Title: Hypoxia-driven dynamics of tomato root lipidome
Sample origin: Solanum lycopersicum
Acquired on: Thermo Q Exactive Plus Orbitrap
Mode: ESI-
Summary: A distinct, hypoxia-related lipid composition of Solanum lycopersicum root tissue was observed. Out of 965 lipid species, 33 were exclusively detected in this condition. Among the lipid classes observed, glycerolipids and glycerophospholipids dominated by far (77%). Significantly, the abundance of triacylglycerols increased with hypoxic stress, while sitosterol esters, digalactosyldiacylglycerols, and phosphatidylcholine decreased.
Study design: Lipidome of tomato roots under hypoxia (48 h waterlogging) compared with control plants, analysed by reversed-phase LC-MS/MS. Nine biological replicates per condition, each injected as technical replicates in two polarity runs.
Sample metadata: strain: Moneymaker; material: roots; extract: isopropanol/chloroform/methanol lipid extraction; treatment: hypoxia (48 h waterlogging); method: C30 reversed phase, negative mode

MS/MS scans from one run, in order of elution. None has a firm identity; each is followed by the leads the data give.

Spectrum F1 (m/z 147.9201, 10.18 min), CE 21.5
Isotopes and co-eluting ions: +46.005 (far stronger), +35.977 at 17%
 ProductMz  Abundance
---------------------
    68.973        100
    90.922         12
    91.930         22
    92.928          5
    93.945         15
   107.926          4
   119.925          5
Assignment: Likely inorganic or metal-containing ion.

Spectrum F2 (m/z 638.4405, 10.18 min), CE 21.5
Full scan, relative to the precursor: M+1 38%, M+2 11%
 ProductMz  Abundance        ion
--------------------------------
    64.270          5
    70.837          4
    70.841          6
   353.342         26 C23H45O2-
   578.419        100 C30H61NO7P-
Assignment: Composition C32H65NO9P-; not identified further.

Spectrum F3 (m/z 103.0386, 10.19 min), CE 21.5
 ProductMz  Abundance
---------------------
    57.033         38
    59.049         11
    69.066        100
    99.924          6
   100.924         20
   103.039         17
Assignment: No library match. Formula: undetermined. Precursor loses CO2 to 59.049, CH2O2 to 57.033.
